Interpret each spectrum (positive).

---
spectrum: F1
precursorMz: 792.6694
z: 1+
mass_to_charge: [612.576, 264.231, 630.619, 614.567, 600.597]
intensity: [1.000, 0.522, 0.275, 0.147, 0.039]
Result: Tentative composition C48H90NO7+. A better scan would help confirm this. Retention 1408 s.

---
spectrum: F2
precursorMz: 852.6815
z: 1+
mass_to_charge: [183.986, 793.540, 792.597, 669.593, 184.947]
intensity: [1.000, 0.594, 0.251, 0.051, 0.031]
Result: Tentative composition C50H95NO7P+. A better scan would help confirm this. Retention 1409 s.

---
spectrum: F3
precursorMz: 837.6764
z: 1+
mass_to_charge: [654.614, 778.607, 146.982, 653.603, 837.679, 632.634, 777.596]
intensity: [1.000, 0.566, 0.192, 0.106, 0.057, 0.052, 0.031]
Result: Likely the lipid SM 42:1;O2 (C47H95N2O6P, [M+Na]+). (p = 0.87). Retention 1417 s.
Peak formulas, by exact mass: 837.679 precursor; 778.607 C44H86NNaO6P+ loss of C3H9N; 654.614 C42H81NNaO2+ loss of C5H14NO4P; 632.634 C42H82NO2+; 146.982 C2H5NaO4P+

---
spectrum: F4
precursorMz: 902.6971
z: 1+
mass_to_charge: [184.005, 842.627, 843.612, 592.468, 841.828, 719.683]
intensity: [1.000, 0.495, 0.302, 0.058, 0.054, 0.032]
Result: Tentative composition C54H97NO7P+. A better scan would help confirm this. Much of the strong signal is not assigned to this ion. Retention 1421 s.

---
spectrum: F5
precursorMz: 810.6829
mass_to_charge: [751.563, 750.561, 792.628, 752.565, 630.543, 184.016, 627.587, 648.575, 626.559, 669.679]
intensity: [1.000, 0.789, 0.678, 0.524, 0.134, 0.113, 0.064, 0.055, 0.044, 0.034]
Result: Tentative composition C48H92NO8+. A better scan would help confirm this. Much of the strong signal is not assigned to this ion. Retention 1422 s.

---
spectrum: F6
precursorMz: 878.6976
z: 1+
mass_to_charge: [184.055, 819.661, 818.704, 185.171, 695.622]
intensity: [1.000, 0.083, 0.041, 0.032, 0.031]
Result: Ion formula C52H97NO7P+; adduct and structure open. A better scan would help confirm this. Much of the strong signal is not assigned to this ion. Retention 1425 s.

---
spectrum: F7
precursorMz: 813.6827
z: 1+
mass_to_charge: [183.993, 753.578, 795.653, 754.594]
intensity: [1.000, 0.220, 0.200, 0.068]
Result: Tentative composition C47H94N2O6P+. A better scan would help confirm this. Retention 1426 s.

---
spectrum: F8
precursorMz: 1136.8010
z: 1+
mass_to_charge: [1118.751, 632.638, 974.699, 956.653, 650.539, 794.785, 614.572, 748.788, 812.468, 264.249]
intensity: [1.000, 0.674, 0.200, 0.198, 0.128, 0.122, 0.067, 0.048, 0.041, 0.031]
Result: C60H114NO18+; most likely C60H113NO18 as [M+H]+. No structure assigned. Retention 1427 s.

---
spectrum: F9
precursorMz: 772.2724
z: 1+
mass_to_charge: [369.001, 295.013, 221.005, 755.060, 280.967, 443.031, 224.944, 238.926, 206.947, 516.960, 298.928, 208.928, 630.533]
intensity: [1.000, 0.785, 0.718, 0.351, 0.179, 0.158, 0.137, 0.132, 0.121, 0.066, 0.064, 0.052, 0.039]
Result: Likely siloxane background ion. A better scan would help confirm this. (p = 0.93). Retention 1433 s.

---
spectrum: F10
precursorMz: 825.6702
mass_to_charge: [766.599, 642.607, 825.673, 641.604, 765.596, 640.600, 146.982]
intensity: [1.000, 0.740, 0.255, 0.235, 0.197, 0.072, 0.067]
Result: Tentatively the lipid SM 41:1;O2 (C46H93N2O6P, [M+Na]+). The selected precursor is its M+2 isotope peak. (p = 0.65). Retention 1434 s.

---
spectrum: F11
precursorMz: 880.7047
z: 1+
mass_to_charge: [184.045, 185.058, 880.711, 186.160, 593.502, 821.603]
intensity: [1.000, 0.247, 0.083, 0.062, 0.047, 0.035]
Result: Tentative composition C52H97NO7P+. The selected precursor is its M+2 isotope peak. Retention 1438 s.

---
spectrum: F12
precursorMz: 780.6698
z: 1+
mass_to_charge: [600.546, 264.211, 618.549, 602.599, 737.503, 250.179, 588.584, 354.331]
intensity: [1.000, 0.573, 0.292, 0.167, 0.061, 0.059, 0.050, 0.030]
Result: C47H90NO7+; most likely C47H91NO8 as [M+H-H2O]+. No structure assigned. A better scan would help confirm this. (p = 0.92). Retention 1440 s.
Peak formulas, by exact mass: 600.546 C40H72O3+•

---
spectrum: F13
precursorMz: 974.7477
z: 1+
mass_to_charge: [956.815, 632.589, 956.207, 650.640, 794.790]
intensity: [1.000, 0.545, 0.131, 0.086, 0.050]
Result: Tentative composition C54H104NO13+. Much of the strong signal is not assigned to this ion. Retention 1441 s.

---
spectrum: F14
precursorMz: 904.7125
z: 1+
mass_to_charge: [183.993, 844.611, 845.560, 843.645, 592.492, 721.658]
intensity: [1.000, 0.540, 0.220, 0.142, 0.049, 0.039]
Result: Tentative composition C54H99NO7P+. A better scan would help confirm this. (p = 0.75). Retention 1443 s.
Peak formulas, by exact mass: 183.993 C7H5O4P+•

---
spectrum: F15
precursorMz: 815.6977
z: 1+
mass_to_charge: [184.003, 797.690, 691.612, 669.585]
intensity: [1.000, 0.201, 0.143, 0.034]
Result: Tentative composition C47H96N2O6P+. Retention 1443 s.

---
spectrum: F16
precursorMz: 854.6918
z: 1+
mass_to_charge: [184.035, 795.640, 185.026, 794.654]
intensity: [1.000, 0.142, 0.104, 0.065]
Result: Tentative composition C50H95NO7P+. The selected precursor is its M+2 isotope peak. Retention 1445 s.

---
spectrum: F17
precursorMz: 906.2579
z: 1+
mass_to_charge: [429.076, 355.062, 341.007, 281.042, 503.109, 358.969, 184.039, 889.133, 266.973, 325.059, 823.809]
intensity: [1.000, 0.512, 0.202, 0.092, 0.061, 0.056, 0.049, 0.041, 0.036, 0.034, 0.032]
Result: Likely siloxane background ion. A better scan would help confirm this. (p = 0.93). Retention 1448 s.

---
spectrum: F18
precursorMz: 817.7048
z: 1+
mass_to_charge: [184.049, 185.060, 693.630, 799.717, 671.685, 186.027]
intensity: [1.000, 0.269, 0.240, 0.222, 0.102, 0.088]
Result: Tentatively the lipid SM 42:1;O2 (C47H95N2O6P, [M+H]+). The selected precursor is its M+2 isotope peak. (p = 0.53). Retention 1450 s.

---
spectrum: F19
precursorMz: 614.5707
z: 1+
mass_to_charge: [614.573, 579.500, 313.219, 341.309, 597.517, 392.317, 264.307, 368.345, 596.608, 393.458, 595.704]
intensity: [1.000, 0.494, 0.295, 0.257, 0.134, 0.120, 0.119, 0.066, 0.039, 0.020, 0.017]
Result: Tentative composition C37H76NO5+. A better scan would help confirm this. Retention 1455 s.

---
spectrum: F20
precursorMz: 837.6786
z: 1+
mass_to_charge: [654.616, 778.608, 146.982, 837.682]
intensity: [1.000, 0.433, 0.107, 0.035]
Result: Likely the lipid SM 42:1;O2 (C47H95N2O6P, [M+Na]+). (p = 0.83). Retention 1459 s.
Peak formulas, by exact mass: 837.682 precursor; 778.608 C44H86NNaO6P+ loss of C3H9N; 146.982 C2H5NaO4P+

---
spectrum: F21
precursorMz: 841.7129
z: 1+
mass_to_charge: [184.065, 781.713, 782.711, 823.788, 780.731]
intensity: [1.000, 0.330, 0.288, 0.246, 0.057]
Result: Likely the lipid SM 44:2;O2 (C49H97N2O6P, [M+H]+). (p = 0.80). Retention 1461 s.

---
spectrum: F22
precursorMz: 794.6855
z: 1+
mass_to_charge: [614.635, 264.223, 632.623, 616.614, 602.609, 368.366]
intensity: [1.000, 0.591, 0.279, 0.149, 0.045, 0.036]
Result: C48H92NO7+; most likely C48H93NO8 as [M+H-H2O]+. No structure assigned. A better scan would help confirm this. (p = 0.92). Retention 1466 s.
Peak formulas, by exact mass: 632.623 C46H80+•

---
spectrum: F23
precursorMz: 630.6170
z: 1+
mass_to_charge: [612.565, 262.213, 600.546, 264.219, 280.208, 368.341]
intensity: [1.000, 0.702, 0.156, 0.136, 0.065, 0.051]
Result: Ion formula C42H80NO2+; adduct and structure open. A better scan would help confirm this. Much of the strong signal is not assigned to this ion. Retention 1475 s.

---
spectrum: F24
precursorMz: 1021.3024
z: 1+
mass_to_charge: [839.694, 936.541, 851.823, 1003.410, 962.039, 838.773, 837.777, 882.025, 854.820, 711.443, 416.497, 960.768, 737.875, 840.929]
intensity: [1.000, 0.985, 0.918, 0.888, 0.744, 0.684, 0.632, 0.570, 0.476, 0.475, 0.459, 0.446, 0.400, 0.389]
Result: Tentative composition C47H54N2NaO22+. This ion alone may not settle the call. Much of the strong signal is not assigned to this ion. Retention 1478 s.

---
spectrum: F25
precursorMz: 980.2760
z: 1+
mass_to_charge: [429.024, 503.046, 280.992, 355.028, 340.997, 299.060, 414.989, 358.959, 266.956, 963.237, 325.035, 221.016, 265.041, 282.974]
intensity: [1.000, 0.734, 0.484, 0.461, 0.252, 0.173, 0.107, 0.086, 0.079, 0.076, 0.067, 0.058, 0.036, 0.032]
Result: C45H51NNaO22+; most likely C45H51NO22 as [M+Na]+. No structure assigned. A better scan would help confirm this. (p = 0.84). Retention 1478 s.
Peak formulas, by exact mass: 355.028 C12H12NaO11+; 340.997 C7H10NaO14+; 325.035 C17H9O7+; 299.060 C9H15O11+

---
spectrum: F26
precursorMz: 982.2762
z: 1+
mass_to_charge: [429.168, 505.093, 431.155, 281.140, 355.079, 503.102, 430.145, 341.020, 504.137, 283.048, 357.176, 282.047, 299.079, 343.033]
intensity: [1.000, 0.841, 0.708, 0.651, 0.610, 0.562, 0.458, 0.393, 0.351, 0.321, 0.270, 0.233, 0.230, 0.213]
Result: Tentative composition C43H52NO25+. A better scan would help confirm this. (p = 0.72). Retention 1480 s.
Peak formulas, by exact mass: 505.093 C30H17O8+; 503.102 C20H23O15+; 431.155 C19H27O11+; 430.145 C29H20NO3+; 429.168 C27H25O5+; 357.176 C14H29O10+; 343.033 C16H9NO8+•; 341.020 C6H13O16+; 299.079 C16H13NO5+•; 283.048 C15H9NO5+•; 281.140 C18H19NO2+•

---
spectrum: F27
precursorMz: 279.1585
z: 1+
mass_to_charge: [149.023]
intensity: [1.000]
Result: C16H23O4+; most likely C16H22O4 as [M+H]+. No structure assigned. (p = 0.77). Retention 1483 s.
Peak formulas, by exact mass: 149.023 C8H5O3+ loss of C8H18O
Structure candidates for C16H22O4 [M+H]+, most likely first: Dibutyl phthalate, CCCCOC(=O)c1ccccc1C(=O)OCCCC (0.32); Diisobutyl phthalate, CC(C)COC(=O)c1ccccc1C(=O)OCC(C)C (0.08); Octyl hydrogen phthalate, CCCCCCCCOC(=O)c1ccccc1C(=O)O (0.06); not listed (0.54)

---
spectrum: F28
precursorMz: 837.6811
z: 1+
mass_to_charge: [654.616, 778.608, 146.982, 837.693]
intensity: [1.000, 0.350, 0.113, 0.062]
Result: Likely the lipid SM 42:1;O2 (C47H95N2O6P, [M+Na]+). (p = 0.83). Retention 1486 s.
Peak formulas, by exact mass: 778.608 C44H86NNaO6P+ loss of C3H9N; 146.982 C2H5NaO4P+

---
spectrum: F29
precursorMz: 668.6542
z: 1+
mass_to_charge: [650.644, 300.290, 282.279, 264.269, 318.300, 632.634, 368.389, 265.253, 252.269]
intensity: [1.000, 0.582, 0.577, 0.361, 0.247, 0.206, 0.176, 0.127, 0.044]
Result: Likely the lipid Cer 42:0;O3 (C42H85NO4, [M+H]+). (p = 0.72). Retention 1487 s.
Peak formulas, by exact mass: 650.644 C42H84NO3+ loss of H2O; 632.634 C42H82NO2+ loss of 2 H2O; 368.389 C24H50NO+; 318.300 C18H40NO3+; 300.290 C18H38NO2+; 282.279 C18H36NO+; 265.253 C18H33O+; 264.269 C18H34N+; 252.269 C17H34N+

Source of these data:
Sample origin: Homo sapiens
MS platform: LTQ Velos ETD
This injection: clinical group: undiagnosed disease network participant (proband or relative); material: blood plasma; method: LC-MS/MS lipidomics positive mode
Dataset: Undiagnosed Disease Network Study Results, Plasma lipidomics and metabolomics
